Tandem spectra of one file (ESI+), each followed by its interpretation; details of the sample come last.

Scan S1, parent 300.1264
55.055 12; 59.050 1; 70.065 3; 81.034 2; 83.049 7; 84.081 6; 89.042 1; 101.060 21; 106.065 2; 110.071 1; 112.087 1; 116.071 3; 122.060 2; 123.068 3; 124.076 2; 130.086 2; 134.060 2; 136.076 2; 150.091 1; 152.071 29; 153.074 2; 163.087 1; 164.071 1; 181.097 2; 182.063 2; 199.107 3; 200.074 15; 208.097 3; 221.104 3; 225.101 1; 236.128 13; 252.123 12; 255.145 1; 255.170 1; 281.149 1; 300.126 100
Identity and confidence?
Formula candidates: C14H22NO4S+ (94% of fragment height). The first would be C14H21NO4S as [M+H]+. Under C14H22NO4S+: peaks explained: 252.123 C13H18NO4+, 236.128 C13H18NO3+, 208.097 C11H14NO3+, 200.074 C9H14NO2S+, 182.063 C9H12NOS+, 152.071 C8H10NO2+, 136.076 C8H10NO+, 134.060 C8H8NO+, 130.086 C6H12NO2+, 124.076 C7H10NO+, 122.060 C7H8NO+, 116.071 C5H10NO2+, 106.065 C7H8N+, 101.060 C5H9O2+, 84.081 C5H10N+, 83.049 C5H7O+, 81.034 C5H5O+, 70.065 C4H8N+, 55.055 C4H7+. Losses from the precursor: CH4S to 252.123. Retention 0.4 min.

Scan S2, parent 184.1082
69.034 6 = C4H5O+; 83.049 4; 83.061 5 = C4H7N2+; 84.960 3; 87.044 4; 98.071 7 = C4H8N3+; 111.044 2; 124.076 3; 138.055 4; 148.039 15; 148.087 4 = C8H10N3+; 166.050 52; 166.098 100 = C8H12N3O+; 167.053 2; 167.101 4; 184.108 89 = C8H14N3O2+ precursor
Annotation?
Likely formula C8H13N3O2 ([M+H]+, ion C8H14N3O2+). Retention 0.4 min.

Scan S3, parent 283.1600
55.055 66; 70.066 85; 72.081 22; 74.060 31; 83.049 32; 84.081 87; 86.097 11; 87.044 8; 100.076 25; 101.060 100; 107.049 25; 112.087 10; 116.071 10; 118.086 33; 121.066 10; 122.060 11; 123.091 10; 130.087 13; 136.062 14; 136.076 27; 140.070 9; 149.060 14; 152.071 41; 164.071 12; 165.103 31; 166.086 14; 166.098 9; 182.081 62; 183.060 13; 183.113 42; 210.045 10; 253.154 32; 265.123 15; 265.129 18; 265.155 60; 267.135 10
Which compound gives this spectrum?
By mass alone: 165.103 C9H13N2O+, 136.076 C8H10NO+, 123.091 C7H11N2+, 122.060 C7H8NO+, 118.086 C5H12NO2+, 116.071 C5H10NO2+, 112.087 C5H10N3+, 100.076 C5H10NO+, 86.097 C5H12N+, 84.081 C5H10N+, 83.049 C5H7O+, 74.060 C3H8NO+, 72.081 C4H10N+, 70.066 C4H8N+, 55.055 C4H7+. Possible markers: 136.076 (tyrosine immonium), 84.081 (lysine or pipecolate immonium), 70.066 (proline immonium). Retention 0.5 min.

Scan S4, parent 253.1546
55.055 14 = C4H7+; 72.081 2 = C4H10N+; 83.049 6 = C5H7O+; 84.081 7 = C5H10N+; 87.044 2 = C4H7O2+; 100.076 1 = C5H10NO+; 101.060 24 = C5H9O2+; 110.071 2; 118.065 6 = C8H8N+; 120.081 2 = C8H10N+; 121.064 1 = C8H9O+; 122.071 1; 123.092 1 = C7H11N2+; 125.071 1 = C6H9N2O+; 134.060 3 = C8H8NO+; 135.092 3 = C8H11N2+; 136.076 4 = C8H10NO+; 144.044 4; 152.071 13 = C8H10NO2+; 153.065 6; 153.102 20 = C8H13N2O+; 154.050 5 = C7H8NO3+; 154.086 5 = C8H12NO2+; 161.071 9; 163.123 1 = C10H15N2+; 165.100 2; 172.040 5; 190.085 1 = C11H12NO2+; 193.099 1; 207.077 10; 207.113 2 = C11H15N2O2+; 208.060 8; 235.108 4; 235.142 1; 236.128 5 = C13H18NO3+; 253.155 100 = C13H21N2O3+ precursor
Best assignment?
Ion formula probably C13H21N2O3+. A better scan would help confirm this. Retention 0.5 min.

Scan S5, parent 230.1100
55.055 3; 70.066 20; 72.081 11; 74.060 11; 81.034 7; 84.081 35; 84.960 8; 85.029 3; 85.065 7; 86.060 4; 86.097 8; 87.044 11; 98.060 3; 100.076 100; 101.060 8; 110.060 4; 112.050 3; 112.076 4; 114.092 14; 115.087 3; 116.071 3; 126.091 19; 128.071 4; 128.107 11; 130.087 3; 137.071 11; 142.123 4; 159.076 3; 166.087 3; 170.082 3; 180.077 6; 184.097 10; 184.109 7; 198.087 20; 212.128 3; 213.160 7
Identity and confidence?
By mass alone: 101.060 C5H9O2+, 100.076 C5H10NO+, 87.044 C4H7O2+, 74.060 C3H8NO+, 72.081 C4H10N+, 70.066 C4H8N+. Possible markers: 70.066 (proline immonium). Retention 0.5 min.

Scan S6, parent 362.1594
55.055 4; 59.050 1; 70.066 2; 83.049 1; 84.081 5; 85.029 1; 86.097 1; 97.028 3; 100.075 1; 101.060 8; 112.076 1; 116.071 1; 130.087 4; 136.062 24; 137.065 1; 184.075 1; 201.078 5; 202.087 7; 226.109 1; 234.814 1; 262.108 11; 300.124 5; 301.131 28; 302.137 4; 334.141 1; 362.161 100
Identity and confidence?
By mass alone: 136.062 C5H6N5+, 130.087 C6H12NO2+, 101.060 C5H9O2+, 97.028 C5H5O2+, 84.081 C5H10N+, 70.066 C4H8N+, 55.055 C4H7+. Possible markers: 136.062 (protonated adenine), 84.081 (lysine or pipecolate immonium). Retention 0.5 min.

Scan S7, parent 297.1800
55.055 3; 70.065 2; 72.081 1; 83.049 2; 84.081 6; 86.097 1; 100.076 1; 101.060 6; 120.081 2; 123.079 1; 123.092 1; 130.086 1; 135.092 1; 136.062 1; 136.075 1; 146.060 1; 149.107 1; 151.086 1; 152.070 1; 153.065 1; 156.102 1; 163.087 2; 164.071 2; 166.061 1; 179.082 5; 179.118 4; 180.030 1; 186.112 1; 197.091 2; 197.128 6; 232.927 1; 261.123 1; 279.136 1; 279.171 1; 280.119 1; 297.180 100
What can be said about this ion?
Formula candidates: C15H25N2O4+ (86% of fragment height). The first would be C15H24N2O4 as [M+H]+. Under C15H25N2O4+: main product ions: 279.171 C15H23N2O3+, 197.128 C10H17N2O2+, 197.091 C9H13N2O3+, 179.118 C10H15N2O+, 179.082 C9H11N2O2+, 164.071 C9H10NO2+, 163.087 C9H11N2O+, 156.102 C8H14NO2+, 153.065 C7H9N2O2+, 152.070 C8H10NO2+, 151.086 C8H11N2O+, 149.107 C9H13N2+, 146.060 C9H8NO+, 136.075 C8H10NO+, 135.092 C8H11N2+, 130.086 C6H12NO2+, 123.092 C7H11N2+, 120.081 C8H10N+, 101.060 C5H9O2+, 100.076 C5H10NO+, 86.097 C5H12N+, 84.081 C5H10N+, 83.049 C5H7O+, 72.081 C4H10N+, 70.065 C4H8N+, 55.055 C4H7+. Losses from the precursor: H2O to 279.171. Retention 0.5 min.

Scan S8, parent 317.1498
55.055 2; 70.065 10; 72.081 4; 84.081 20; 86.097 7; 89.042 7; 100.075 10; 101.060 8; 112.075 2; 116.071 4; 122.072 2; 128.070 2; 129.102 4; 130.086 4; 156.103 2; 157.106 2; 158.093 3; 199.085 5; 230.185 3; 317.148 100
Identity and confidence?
By mass alone: 158.093 C6H12N3O2+, 130.086 C6H12NO2+, 116.071 C5H10NO2+, 101.060 C5H9O2+, 86.097 C5H12N+, 84.081 C5H10N+, 72.081 C4H10N+, 70.065 C4H8N+, 55.055 C4H7+. Possible markers: 86.097 (leucine or isoleucine immonium), 84.081 (lysine or pipecolate immonium), 70.065 (proline immonium). Retention 0.5 min.

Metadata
Species: Rattus norvegicus
Instrument: Q Exactive
Preparation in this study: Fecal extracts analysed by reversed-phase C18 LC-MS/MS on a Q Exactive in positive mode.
Treatment: prebiotic diet
Material: feces
Title: ONR Primary - Rat - fecal
